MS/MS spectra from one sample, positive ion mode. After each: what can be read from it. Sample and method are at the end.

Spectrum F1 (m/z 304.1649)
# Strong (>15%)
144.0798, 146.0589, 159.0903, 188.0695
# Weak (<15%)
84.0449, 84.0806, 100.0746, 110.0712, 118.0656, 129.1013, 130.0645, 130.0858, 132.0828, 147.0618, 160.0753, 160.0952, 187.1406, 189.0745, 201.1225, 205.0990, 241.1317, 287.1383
Tentatively Val-trp, CC(C)C(N)C(=O)NC(Cc1c[nH]c2ccccc12)C(=O)O or a related isomer (C16H21N3O3, [M+H]+). Observed at 2.8 min.
Ranked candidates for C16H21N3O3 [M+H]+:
Val-trp, CC(C)C(N)C(=O)NC(Cc1c[nH]c2ccccc12)C(=O)O (0.61)
2-(2-aminopentanoylamino)-3-(1H-indol-3-yl)propanoic acid, CCCC(N)C(=O)NC(Cc1c[nH]c2ccccc12)C(=O)O (0.07)
tryptophylvaline, CC(C)C(NC(=O)C(N)Cc1c[nH]c2ccccc12)C(=O)O (0.04)
something else (0.28)
Assigned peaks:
84.0449: C4H6NO+
84.0806: C5H10N+
100.0746: C5H10NO+
110.0712: C5H8N3+
118.0656: C8H8N+
129.1013: C6H13N2O+
130.0645: C9H8N+
130.0858: C6H12NO2+
144.0798: C10H10N+
146.0589: C9H8NO+
159.0903: C10H11N2+
160.0753: C10H10NO+
188.0695: C11H10NO2+
201.1225: C9H17N2O3+
287.1383: C16H19N2O3+ (loss of NH3)

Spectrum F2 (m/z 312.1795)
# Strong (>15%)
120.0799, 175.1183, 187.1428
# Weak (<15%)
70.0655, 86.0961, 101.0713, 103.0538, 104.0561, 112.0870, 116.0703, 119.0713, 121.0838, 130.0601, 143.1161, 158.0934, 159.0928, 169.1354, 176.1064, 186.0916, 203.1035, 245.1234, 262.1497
By mass alone: 120.0799 C8H10N+, 116.0703 C5H10NO2+, 103.0538 C8H7+, 86.0961 C5H12N+. Often a marker: 120.0799 (phenylalanine immonium); isomers are possible. Tentative formulas, best first: C16H26NO5+ (46% of fragment height). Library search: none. Observed at 2.8 min.

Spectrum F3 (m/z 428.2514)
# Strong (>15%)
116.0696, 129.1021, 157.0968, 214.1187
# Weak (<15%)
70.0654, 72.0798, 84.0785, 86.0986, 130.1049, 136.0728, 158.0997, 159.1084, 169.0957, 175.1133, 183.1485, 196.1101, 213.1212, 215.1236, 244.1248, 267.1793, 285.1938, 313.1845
Tentatively CC(C)C(NC(=O)CN)C(=O)NCC(=O)NC(C(=O)N1CCCC1C(=O)O)C(C)C or a related isomer (C19H33N5O6, [M+H]+). Likely class: Polypeptides. Observed at 2.9 min.
Ranked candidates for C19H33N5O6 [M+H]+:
CC(C)C(NC(=O)CN)C(=O)NCC(=O)NC(C(=O)N1CCCC1C(=O)O)C(C)C (0.60)
something else (0.40)
Assigned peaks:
70.0654: C4H8N+
72.0798: C4H10N+
116.0696: C5H10NO2+
129.1021: C6H13N2O+
157.0968: C7H13N2O2+
183.1485: C10H19N2O+
214.1187: C9H16N3O3+
267.1793: C12H27O6+

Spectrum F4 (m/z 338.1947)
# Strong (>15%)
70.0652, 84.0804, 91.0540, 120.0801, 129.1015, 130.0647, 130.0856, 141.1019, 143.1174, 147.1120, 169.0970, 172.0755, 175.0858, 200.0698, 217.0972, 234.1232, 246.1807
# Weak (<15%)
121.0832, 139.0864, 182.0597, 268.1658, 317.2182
By mass alone: 147.1120 C6H15N2O2+, 143.1174 C7H15N2O+, 141.1019 C7H13N2O+, 139.0864 C7H11N2O+, 130.0856 C6H12NO2+, 130.0647 C9H8N+, 120.0801 C8H10N+, 91.0540 C7H7+, 84.0804 C5H10N+, 70.0652 C4H8N+. Often a marker: 130.0647 (indole methylene), 120.0801 (phenylalanine immonium), 91.0540 (benzyl or tropylium); isomers are possible. Tentative formulas, best first: C14H24N7O3+ (97% of fragment height). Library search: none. Observed at 2.9 min.

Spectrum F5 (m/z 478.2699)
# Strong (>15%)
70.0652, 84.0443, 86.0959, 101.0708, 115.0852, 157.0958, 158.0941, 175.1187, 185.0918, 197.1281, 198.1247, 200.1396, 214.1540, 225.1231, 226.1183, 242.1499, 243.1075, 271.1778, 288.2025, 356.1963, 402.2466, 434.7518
Ion formula probably C28H36N3O4+. Another ion of the same compound would help confirm this. Observed at 2.9 min.
Assigned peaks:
70.0652: C4H8N+
84.0443: C4H6NO+
86.0959: C5H12N+
101.0708: C4H9N2O+
157.0958: C7H13N2O2+
185.0918: C8H13N2O3+
197.1281: C10H17N2O2+
200.1396: C9H18N3O2+
214.1540: C10H20N3O2+
225.1231: C11H17N2O3+
226.1183: C10H16N3O3+
242.1499: C11H20N3O3+
356.1963: C20H26N3O3+

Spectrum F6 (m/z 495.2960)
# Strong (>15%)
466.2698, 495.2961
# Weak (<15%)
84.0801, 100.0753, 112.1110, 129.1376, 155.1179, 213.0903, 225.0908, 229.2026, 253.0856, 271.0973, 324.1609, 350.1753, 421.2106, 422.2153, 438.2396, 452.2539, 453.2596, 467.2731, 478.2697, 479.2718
Ion C28H39N4O4+, likely [M+H]+ of C28H38N4O4; structure open. Observed at 3.0 min.
Ranked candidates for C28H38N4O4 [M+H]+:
O=C1CC2NCCCNCCCCN(CCCN1)C(=O)CCc1ccc(O)c(c1)Oc1ccc2cc1 (in silico) (0.17)
something else (0.83)
Assigned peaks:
84.0801: C5H10N+
100.0753: C5H10NO+
112.1110: C7H14N+
129.1376: C7H17N2+
155.1179: C8H15N2O+
213.0903: C14H13O2+
225.0908: C15H13O2+
253.0856: C16H13O3+
271.0973: C17H11N4+
350.1753: C22H24NO3+
421.2106: C25H29N2O4+ (loss of C3H10N2)
452.2539: C26H34N3O4+ (loss of C2H5N)
466.2698: C27H36N3O4+ (loss of CH3N)
478.2697: C28H36N3O4+ (loss of NH3)
495.2961: C28H39N4O4+ precursor

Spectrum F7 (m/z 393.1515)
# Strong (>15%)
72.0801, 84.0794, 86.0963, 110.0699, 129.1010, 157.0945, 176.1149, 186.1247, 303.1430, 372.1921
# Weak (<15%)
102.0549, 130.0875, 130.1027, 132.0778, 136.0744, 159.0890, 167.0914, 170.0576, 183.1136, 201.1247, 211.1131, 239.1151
[M+H]+ of C16H20N6O6; best candidate, uncertain: COC(=O)NC(C(=O)OC)C(O)Cc1c(C)nc2n(C)c3nc[nH]c3c(=O)n12. A better scan would help confirm this. Observed at 3.0 min.
Ranked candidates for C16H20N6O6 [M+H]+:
COC(=O)NC(C(=O)OC)C(O)Cc1c(C)nc2n(C)c3nc[nH]c3c(=O)n12 (0.61)
something else (0.39)
Assigned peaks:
72.0801: C4H10N+
86.0963: C5H12N+
102.0549: C4H8NO2+
129.1010: C6H13N2O+
136.0744: C8H10NO+
201.1247: C12H15N3+•

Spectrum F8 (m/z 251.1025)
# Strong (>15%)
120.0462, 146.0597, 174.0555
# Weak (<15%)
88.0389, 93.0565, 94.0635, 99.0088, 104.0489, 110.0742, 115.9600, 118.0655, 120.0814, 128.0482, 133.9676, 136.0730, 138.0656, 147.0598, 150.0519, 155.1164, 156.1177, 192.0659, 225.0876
Ion C12H15N2O4+, likely [M+H]+ of C12H14N2O4; structure open. A better scan would help confirm this. Observed at 3.0 min.
Ranked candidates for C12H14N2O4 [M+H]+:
2-acetamido-4-(2-aminophenyl)-4-oxobutanoic acid, CC(=O)NC(CC(=O)c1ccccc1N)C(=O)O (0.09)
4-(2-acetamidophenyl)-2-amino-4-oxobutanoic acid, CC(=O)Nc1ccccc1C(=O)CC(N)C(=O)O (0.05)
something else (0.86)
Assigned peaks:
88.0389: C3H6NO2+
104.0489: C7H6N+
118.0655: C8H8N+
120.0814: C8H10N+
128.0482: C9H6N+
146.0597: C9H8NO+
192.0659: C10H10NO3+ (loss of C2H5NO)

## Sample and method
Organism or sample type: Acinonyx jubatus
Instrument: maXis
Study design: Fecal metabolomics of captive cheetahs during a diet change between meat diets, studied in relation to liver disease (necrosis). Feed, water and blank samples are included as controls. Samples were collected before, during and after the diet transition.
This injection: material: feces; treatment: diet change to new meat diet; method: C18 positive ESI maXis; health: healthy; time: DAY 6
Project: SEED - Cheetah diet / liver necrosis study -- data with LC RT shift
